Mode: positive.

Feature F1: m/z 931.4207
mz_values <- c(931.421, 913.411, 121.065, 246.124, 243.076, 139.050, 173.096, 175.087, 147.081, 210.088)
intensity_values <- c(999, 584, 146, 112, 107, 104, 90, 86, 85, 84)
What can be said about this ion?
Ion formula probably C46H59N8O13+. Estimated probability 0.59. It comes off at 4.0 min.
Assigned peaks: 931.421 C46H59N8O13+ (precursor) | 913.411 C46H57N8O12+ | 246.124 C13H16N3O2+ | 243.076 C13H11N2O3+ | 210.088 C9H12N3O3+ | 175.087 C10H11N2O+ | 173.096 C12H13O+ | 147.081 C10H11O+ | 139.050 C6H7N2O2+ | 121.065 C8H9O+

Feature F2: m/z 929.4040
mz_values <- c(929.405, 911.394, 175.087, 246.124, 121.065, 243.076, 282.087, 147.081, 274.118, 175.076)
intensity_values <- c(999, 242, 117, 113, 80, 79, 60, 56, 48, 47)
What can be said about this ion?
Ion C46H57N8O13+, likely [M+H]+ of C46H56N8O13; structure open. A better scan would help confirm this. Estimated probability 0.74. It comes off at 3.4 min.
Assigned peaks: 929.405 C46H57N8O13+ (precursor) | 911.394 C46H55N8O12+ | 282.087 C15H12N3O3+ | 274.118 C14H16N3O3+ | 246.124 C13H16N3O2+ | 243.076 C13H11N2O3+ | 175.087 C10H11N2O+ | 175.076 C11H11O2+ | 147.081 C10H11O+ | 121.065 C8H9O+

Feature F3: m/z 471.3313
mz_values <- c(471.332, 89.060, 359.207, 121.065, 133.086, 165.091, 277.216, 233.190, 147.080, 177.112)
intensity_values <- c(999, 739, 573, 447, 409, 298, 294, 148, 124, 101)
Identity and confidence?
[M+H]+ of C26H46O7, probably CC(C)(C)CC(C)(C)c1ccc(OCCOCCOCCOCCOCCOCCO)cc1. Likely class: Benzene and substituted derivatives. Estimated probability 0.71. It comes off at 0.4 min.
Candidates for C26H46O7 [M+H]+, with the chance of each: CC(C)(C)CC(C)(C)c1ccc(OCCOCCOCCOCCOCCOCCO)cc1: 0.71 | other: 0.29
Assigned peaks: 471.332 C26H47O7+ (precursor) | 359.207 C18H31O7+ from *c1ccc(OCCOCCOCCOCCOCCOCCO)cc1 | 277.216 C18H29O2+ from *CCOCCOc1ccc(C(C)(C)CC(C)(C)C)cc1 | 233.190 C16H25O+ from *CCOc1ccc(C(C)(C)CC(C)(C)C)cc1 | 165.091 C10H13O2+ | 147.080 C10H11O+ | 121.065 C8H9O+

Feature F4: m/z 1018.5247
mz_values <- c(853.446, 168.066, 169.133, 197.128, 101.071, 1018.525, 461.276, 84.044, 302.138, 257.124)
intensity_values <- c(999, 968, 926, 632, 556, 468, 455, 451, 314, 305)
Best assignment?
By mass alone: 101.071 C4H9N2O+, 84.044 C4H6NO+. Possible markers: 84.044 (glutamate or glutamine fragment). It comes off at 3.7 min.

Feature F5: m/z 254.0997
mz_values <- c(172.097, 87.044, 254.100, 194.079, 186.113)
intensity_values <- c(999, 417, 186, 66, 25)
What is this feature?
[M+Na]+ of C10H17NO5; best candidate, uncertain: 2-[acetyl(2-acetyloxyethyl)amino]ethyl acetate, CC(=O)OCCN(CCOC(C)=O)C(C)=O. Estimated probability 0.65. It comes off at 5.5 min.
Candidates for C10H17NO5 [M+Na]+, with the chance of each: 2-[acetyl(2-acetyloxyethyl)amino]ethyl acetate, CC(=O)OCCN(CCOC(C)=O)C(C)=O: 0.65 | other: 0.35
Assigned peaks: 254.100 C10H17NNaO5+ (precursor) | 194.079 C8H13NNaO3+ | 172.097 C8H14NO3+ | 87.044 C4H7O2+

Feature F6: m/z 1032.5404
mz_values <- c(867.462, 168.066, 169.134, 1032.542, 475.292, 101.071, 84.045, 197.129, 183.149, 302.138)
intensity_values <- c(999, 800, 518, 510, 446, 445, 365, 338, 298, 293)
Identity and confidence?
By mass alone: 169.134 C9H17N2O+, 168.066 C8H10NO3+, 101.071 C4H9N2O+, 84.045 C4H6NO+. Possible markers: 84.045 (glutamate or glutamine fragment). It comes off at 3.8 min.

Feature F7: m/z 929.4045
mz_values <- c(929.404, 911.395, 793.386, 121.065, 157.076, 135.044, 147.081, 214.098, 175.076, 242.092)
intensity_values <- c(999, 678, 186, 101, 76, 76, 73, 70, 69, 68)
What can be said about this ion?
Ion C46H57N8O13+, likely [M+H]+ of C46H56N8O13; structure open. A better scan would help confirm this. Estimated probability 0.76. It comes off at 3.6 min.
Assigned peaks: 929.404 C46H57N8O13+ (precursor) | 911.395 C46H55N8O12+ | 793.386 C39H53N8O10+ | 242.092 C13H12N3O2+ | 214.098 C12H12N3O+ | 175.076 C11H11O2+ | 157.076 C10H9N2+ | 147.081 C10H11O+ | 135.044 C8H7O2+ | 121.065 C8H9O+

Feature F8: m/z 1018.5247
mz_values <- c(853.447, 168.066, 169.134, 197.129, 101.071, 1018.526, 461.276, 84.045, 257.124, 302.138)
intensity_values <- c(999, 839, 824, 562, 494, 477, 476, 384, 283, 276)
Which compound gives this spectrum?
By mass alone: 169.134 C9H17N2O+, 168.066 C8H10NO3+, 101.071 C4H9N2O+, 84.045 C4H6NO+. Possible markers: 84.045 (glutamate or glutamine fragment). It comes off at 3.6 min.

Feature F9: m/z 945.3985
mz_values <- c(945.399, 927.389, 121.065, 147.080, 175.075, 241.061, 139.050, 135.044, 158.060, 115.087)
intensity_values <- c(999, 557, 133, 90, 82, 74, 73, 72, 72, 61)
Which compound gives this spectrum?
Losses from the precursor: H2O to 927.389. By mass alone: 139.050 C6H7N2O2+, 121.065 C8H9O+, 115.087 C5H11N2O+. It comes off at 3.3 min.

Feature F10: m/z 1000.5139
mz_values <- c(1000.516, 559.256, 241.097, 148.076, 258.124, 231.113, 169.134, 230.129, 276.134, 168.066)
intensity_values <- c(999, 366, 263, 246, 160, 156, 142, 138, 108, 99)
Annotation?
By mass alone: 169.134 C9H17N2O+, 168.066 C8H10NO3+. It comes off at 3.9 min.

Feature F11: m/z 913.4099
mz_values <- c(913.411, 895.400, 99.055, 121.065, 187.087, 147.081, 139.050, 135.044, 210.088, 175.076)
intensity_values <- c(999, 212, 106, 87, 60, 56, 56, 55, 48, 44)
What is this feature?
Ion C46H57N8O12+, likely [M+H]+ of C46H56N8O12; structure open. Estimated probability 0.78. It comes off at 3.8 min.
Assigned peaks: 913.411 C46H57N8O12+ (precursor) | 895.400 C46H55N8O11+ | 210.088 C9H12N3O3+ | 187.087 C11H11N2O+ | 175.076 C11H11O2+ | 147.081 C10H11O+ | 139.050 C6H7N2O2+ | 135.044 C8H7O2+ | 121.065 C8H9O+ | 99.055 C4H7N2O+

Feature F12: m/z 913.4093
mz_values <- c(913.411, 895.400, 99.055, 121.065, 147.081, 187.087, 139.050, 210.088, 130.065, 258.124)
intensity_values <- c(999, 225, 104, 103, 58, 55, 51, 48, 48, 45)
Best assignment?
Ion C46H57N8O12+, likely [M+H]+ of C46H56N8O12; structure open. Estimated probability 0.77. It comes off at 3.8 min.
Assigned peaks: 913.411 C46H57N8O12+ (precursor) | 895.400 C46H55N8O11+ | 258.124 C14H16N3O2+ | 210.088 C9H12N3O3+ | 187.087 C11H11N2O+ | 147.081 C10H11O+ | 139.050 C6H7N2O2+ | 130.065 C9H8N+ | 121.065 C8H9O+ | 99.055 C4H7N2O+

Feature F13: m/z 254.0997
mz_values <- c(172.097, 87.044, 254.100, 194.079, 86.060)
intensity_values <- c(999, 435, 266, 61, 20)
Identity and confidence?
[M+Na]+ of C10H17NO5; best candidate, uncertain: 2-[acetyl(2-acetyloxyethyl)amino]ethyl acetate, CC(=O)OCCN(CCOC(C)=O)C(C)=O. Likely class: Carboxylic acids and derivatives. Estimated probability 0.65. It comes off at 5.7 min.
Candidates for C10H17NO5 [M+Na]+, with the chance of each: 2-[acetyl(2-acetyloxyethyl)amino]ethyl acetate, CC(=O)OCCN(CCOC(C)=O)C(C)=O: 0.65 | other: 0.35
Assigned peaks: 254.100 C10H17NNaO5+ (precursor) | 194.079 C8H13NNaO3+ | 172.097 C8H14NO3+ | 87.044 C4H7O2+

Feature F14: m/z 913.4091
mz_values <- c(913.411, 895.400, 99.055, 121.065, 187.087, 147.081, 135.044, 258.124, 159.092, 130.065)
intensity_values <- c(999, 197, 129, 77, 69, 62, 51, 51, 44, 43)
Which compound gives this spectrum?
Ion C46H57N8O12+, likely [M+H]+ of C46H56N8O12; structure open. Estimated probability 0.78. It comes off at 4.0 min.
Assigned peaks: 913.411 C46H57N8O12+ (precursor) | 895.400 C46H55N8O11+ | 258.124 C14H16N3O2+ | 187.087 C11H11N2O+ | 159.092 C10H11N2+ | 147.081 C10H11O+ | 135.044 C8H7O2+ | 130.065 C9H8N+ | 121.065 C8H9O+ | 99.055 C4H7N2O+

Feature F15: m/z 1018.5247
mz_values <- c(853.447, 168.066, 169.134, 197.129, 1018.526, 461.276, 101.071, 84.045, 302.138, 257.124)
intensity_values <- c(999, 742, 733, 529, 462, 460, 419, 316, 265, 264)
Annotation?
By mass alone: 169.134 C9H17N2O+, 168.066 C8H10NO3+, 101.071 C4H9N2O+, 84.045 C4H6NO+. Possible markers: 84.045 (glutamate or glutamine fragment). It comes off at 3.7 min.

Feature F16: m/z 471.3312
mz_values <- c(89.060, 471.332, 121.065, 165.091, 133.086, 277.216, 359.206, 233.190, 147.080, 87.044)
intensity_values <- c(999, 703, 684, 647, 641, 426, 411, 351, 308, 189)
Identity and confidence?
[M+H]+ of C26H46O7, probably CC(C)(C)CC(C)(C)c1ccc(OCCOCCOCCOCCOCCOCCO)cc1. Likely class: Benzene and substituted derivatives. Estimated probability 0.70. It comes off at 0.5 min.
Candidates for C26H46O7 [M+H]+, with the chance of each: CC(C)(C)CC(C)(C)c1ccc(OCCOCCOCCOCCOCCOCCO)cc1: 0.70 | other: 0.30
Assigned peaks: 471.332 C26H47O7+ (precursor) | 359.206 C18H31O7+ from *c1ccc(OCCOCCOCCOCCOCCOCCO)cc1 | 277.216 C18H29O2+ from *CCOCCOc1ccc(C(C)(C)CC(C)(C)C)cc1 | 233.190 C16H25O+ from *CCOc1ccc(C(C)(C)CC(C)(C)C)cc1 | 165.091 C10H13O2+ | 147.080 C10H11O+ | 121.065 C8H9O+ | 87.044 C4H7O2+

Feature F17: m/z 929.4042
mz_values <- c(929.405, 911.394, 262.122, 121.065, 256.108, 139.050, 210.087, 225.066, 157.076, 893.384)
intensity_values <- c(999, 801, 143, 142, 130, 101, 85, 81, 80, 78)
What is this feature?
Ion formula probably C46H57N8O13+. This ion alone may not settle the call. Estimated probability 0.72. It comes off at 3.3 min.
Assigned peaks: 929.405 C46H57N8O13+ (precursor) | 911.394 C46H55N8O12+ | 893.384 C46H53N8O11+ | 262.122 C18H16NO+ | 256.108 C14H14N3O2+ | 225.066 C13H9N2O2+ | 210.087 C9H12N3O3+ | 157.076 C10H9N2+ | 139.050 C6H7N2O2+ | 121.065 C8H9O+

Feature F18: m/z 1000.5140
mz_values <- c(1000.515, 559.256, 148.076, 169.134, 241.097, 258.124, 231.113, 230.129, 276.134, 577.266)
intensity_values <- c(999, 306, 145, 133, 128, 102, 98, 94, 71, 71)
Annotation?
Unknown. It comes off at 4.0 min.

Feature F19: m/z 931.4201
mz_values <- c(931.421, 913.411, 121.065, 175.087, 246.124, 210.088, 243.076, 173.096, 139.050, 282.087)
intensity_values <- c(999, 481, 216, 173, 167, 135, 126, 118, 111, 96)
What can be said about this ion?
Ion formula probably C46H59N8O13+. Estimated probability 0.59. It comes off at 3.9 min.
Assigned peaks: 931.421 C46H59N8O13+ (precursor) | 913.411 C46H57N8O12+ | 282.087 C15H12N3O3+ | 246.124 C13H16N3O2+ | 243.076 C13H11N2O3+ | 210.088 C9H12N3O3+ | 175.087 C10H11N2O+ | 173.096 C12H13O+ | 139.050 C6H7N2O2+ | 121.065 C8H9O+

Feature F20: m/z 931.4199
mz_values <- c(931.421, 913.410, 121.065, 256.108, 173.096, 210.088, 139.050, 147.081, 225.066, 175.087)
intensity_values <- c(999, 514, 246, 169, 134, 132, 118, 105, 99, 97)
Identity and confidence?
Ion formula probably C46H59N8O13+. Estimated probability 0.59. It comes off at 3.8 min.
Assigned peaks: 931.421 C46H59N8O13+ (precursor) | 913.410 C46H57N8O12+ | 256.108 C14H14N3O2+ | 225.066 C13H9N2O2+ | 210.088 C9H12N3O3+ | 175.087 C10H11N2O+ | 173.096 C12H13O+ | 147.081 C10H11O+ | 139.050 C6H7N2O2+ | 121.065 C8H9O+

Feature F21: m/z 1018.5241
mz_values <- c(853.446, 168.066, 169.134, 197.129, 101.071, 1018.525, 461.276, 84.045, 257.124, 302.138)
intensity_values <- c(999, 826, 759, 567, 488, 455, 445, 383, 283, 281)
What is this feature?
By mass alone: 169.134 C9H17N2O+, 168.066 C8H10NO3+, 101.071 C4H9N2O+, 84.045 C4H6NO+. Possible markers: 84.045 (glutamate or glutamine fragment). It comes off at 3.5 min.

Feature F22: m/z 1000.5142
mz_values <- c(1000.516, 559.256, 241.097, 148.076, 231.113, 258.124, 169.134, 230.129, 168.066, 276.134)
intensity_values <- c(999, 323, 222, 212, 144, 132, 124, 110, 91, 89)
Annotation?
By mass alone: 169.134 C9H17N2O+, 168.066 C8H10NO3+. It comes off at 3.8 min.

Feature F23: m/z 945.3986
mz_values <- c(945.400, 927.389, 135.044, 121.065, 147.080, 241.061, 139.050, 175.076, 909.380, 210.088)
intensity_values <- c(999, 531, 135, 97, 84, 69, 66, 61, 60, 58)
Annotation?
Losses from the precursor: H2O to 927.389, 2 H2O to 909.380. By mass alone: 139.050 C6H7N2O2+, 121.065 C8H9O+. It comes off at 3.4 min.

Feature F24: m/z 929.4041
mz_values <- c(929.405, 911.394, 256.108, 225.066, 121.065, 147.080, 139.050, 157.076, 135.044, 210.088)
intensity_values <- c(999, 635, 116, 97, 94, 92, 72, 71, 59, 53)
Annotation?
Ion formula probably C46H57N8O13+. This ion alone may not settle the call. Estimated probability 0.68. It comes off at 3.4 min.
Assigned peaks: 929.405 C46H57N8O13+ (precursor) | 911.394 C46H55N8O12+ | 256.108 C14H14N3O2+ | 225.066 C13H9N2O2+ | 210.088 C9H12N3O3+ | 157.076 C10H9N2+ | 147.080 C10H11O+ | 139.050 C6H7N2O2+ | 135.044 C8H7O2+ | 121.065 C8H9O+

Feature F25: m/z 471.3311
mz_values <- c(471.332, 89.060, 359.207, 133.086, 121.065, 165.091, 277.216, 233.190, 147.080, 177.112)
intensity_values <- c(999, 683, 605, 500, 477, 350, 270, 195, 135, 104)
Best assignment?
[M+H]+ of C26H46O7, probably CC(C)(C)CC(C)(C)c1ccc(OCCOCCOCCOCCOCCOCCO)cc1. Estimated probability 0.71. It comes off at 0.3 min.
Candidates for C26H46O7 [M+H]+, with the chance of each: CC(C)(C)CC(C)(C)c1ccc(OCCOCCOCCOCCOCCOCCO)cc1: 0.71 | other: 0.29
Assigned peaks: 471.332 C26H47O7+ (precursor) | 359.207 C18H31O7+ from *c1ccc(OCCOCCOCCOCCOCCOCCO)cc1 | 277.216 C18H29O2+ from *CCOCCOc1ccc(C(C)(C)CC(C)(C)C)cc1 | 233.190 C16H25O+ from *CCOc1ccc(C(C)(C)CC(C)(C)C)cc1 | 165.091 C10H13O2+ | 147.080 C10H11O+ | 121.065 C8H9O+

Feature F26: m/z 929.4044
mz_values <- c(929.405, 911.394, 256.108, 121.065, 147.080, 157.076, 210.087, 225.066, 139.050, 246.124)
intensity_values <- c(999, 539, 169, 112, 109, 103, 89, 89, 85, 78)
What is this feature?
Ion formula probably C46H57N8O13+. This ion alone may not settle the call. Estimated probability 0.68. It comes off at 3.2 min.
Assigned peaks: 929.405 C46H57N8O13+ (precursor) | 911.394 C46H55N8O12+ | 256.108 C14H14N3O2+ | 246.124 C13H16N3O2+ | 225.066 C13H9N2O2+ | 210.087 C9H12N3O3+ | 157.076 C10H9N2+ | 147.080 C10H11O+ | 139.050 C6H7N2O2+ | 121.065 C8H9O+

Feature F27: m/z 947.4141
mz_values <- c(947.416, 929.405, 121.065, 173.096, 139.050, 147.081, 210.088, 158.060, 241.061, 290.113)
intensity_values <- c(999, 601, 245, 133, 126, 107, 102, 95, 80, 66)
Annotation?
Ion formula probably C46H59N8O14+. A better scan would help confirm this. Estimated probability 0.81. It comes off at 3.8 min.
Assigned peaks: 947.416 C46H59N8O14+ (precursor) | 929.405 C46H57N8O13+ | 290.113 C14H16N3O4+ | 241.061 C13H9N2O3+ | 210.088 C9H12N3O3+ | 173.096 C12H13O+ | 158.060 C10H8NO+ | 147.081 C10H11O+ | 139.050 C6H7N2O2+ | 121.065 C8H9O+

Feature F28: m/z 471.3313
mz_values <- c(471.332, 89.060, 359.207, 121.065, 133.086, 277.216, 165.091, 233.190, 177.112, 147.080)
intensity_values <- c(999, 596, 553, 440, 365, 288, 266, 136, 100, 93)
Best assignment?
[M+H]+ of C26H46O7, probably CC(C)(C)CC(C)(C)c1ccc(OCCOCCOCCOCCOCCOCCO)cc1. Likely class: Benzene and substituted derivatives. Estimated probability 0.71. It comes off at 0.4 min.
Candidates for C26H46O7 [M+H]+, with the chance of each: CC(C)(C)CC(C)(C)c1ccc(OCCOCCOCCOCCOCCOCCO)cc1: 0.71 | other: 0.29
Assigned peaks: 471.332 C26H47O7+ (precursor) | 359.207 C18H31O7+ from *c1ccc(OCCOCCOCCOCCOCCOCCO)cc1 | 277.216 C18H29O2+ from *CCOCCOc1ccc(C(C)(C)CC(C)(C)C)cc1 | 233.190 C16H25O+ from *CCOc1ccc(C(C)(C)CC(C)(C)C)cc1 | 165.091 C10H13O2+ | 147.080 C10H11O+ | 121.065 C8H9O+

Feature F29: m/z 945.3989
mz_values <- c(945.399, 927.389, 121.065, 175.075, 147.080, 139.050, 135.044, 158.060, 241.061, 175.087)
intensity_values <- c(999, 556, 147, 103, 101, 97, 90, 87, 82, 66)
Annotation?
Losses from the precursor: H2O to 927.389. By mass alone: 139.050 C6H7N2O2+, 121.065 C8H9O+. It comes off at 3.2 min.

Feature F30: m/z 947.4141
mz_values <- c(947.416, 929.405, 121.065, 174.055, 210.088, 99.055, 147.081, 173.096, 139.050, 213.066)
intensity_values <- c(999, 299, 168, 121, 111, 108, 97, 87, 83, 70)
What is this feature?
Ion formula probably C46H59N8O14+. A better scan would help confirm this. Estimated probability 0.81. It comes off at 3.9 min.
Assigned peaks: 947.416 C46H59N8O14+ (precursor) | 929.405 C46H57N8O13+ | 213.066 C12H9N2O2+ | 210.088 C9H12N3O3+ | 174.055 C10H8NO2+ | 173.096 C12H13O+ | 147.081 C10H11O+ | 139.050 C6H7N2O2+ | 121.065 C8H9O+ | 99.055 C4H7N2O+

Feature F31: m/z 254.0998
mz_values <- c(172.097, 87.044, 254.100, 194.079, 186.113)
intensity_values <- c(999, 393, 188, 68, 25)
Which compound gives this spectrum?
[M+Na]+ of C10H17NO5; best candidate, uncertain: 2-[acetyl(2-acetyloxyethyl)amino]ethyl acetate, CC(=O)OCCN(CCOC(C)=O)C(C)=O. Likely class: Carboxylic acids and derivatives. Estimated probability 0.65. It comes off at 5.5 min.
Candidates for C10H17NO5 [M+Na]+, with the chance of each: 2-[acetyl(2-acetyloxyethyl)amino]ethyl acetate, CC(=O)OCCN(CCOC(C)=O)C(C)=O: 0.65 | other: 0.35
Assigned peaks: 254.100 C10H17NNaO5+ (precursor) | 194.079 C8H13NNaO3+ | 172.097 C8H14NO3+ | 87.044 C4H7O2+

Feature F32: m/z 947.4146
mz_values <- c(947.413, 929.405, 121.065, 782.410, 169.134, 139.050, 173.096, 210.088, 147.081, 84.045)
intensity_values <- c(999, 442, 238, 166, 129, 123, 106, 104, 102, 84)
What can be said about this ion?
Ion formula probably C46H59N8O14+. A better scan would help confirm this. Estimated probability 0.79. It comes off at 3.7 min.
Assigned peaks: 947.413 C46H59N8O14+ (precursor) | 929.405 C46H57N8O13+ | 210.088 C9H12N3O3+ | 173.096 C12H13O+ | 169.134 C9H17N2O+ | 147.081 C10H11O+ | 139.050 C6H7N2O2+ | 121.065 C8H9O+ | 84.045 C4H6NO+

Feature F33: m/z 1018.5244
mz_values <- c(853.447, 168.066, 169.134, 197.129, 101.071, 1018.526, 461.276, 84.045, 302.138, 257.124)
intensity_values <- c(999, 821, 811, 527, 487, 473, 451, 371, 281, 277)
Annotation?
By mass alone: 169.134 C9H17N2O+, 168.066 C8H10NO3+, 101.071 C4H9N2O+, 84.045 C4H6NO+. Possible markers: 84.045 (glutamate or glutamine fragment). It comes off at 3.8 min.

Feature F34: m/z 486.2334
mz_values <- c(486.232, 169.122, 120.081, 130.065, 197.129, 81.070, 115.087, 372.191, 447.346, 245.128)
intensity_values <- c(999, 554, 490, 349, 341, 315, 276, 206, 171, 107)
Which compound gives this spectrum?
Ion formula probably C23H36NO10+. A better scan would help confirm this. Estimated probability 0.86. It comes off at 3.6 min.
Assigned peaks: 486.232 C23H36NO10+ (precursor) | 372.191 C22H28O5+• | 169.122 C10H17O2+ | 81.070 C6H9+

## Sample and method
Sample origin: Methylobacter tundripaludum
MS platform: Q-Exactive
Preparation in this study: Q-Exactive LC-MS/MS with collision energy 15 or stepped; HPLC fractions of extract re-analysed.
Study design: Non-targeted MS/MS screening of natural products from the methanotroph Methylobacter tundripaludum. Wild type, a knockout mutant and 15N-labelled cultures were analysed, along with chromatographic fractions for structure elucidation.
Method: stepped collision energy
Study: Methylobacter Natural Product Discovery
Keywords: Natural Products, Mass spectrometry, MS/MS, Discovery
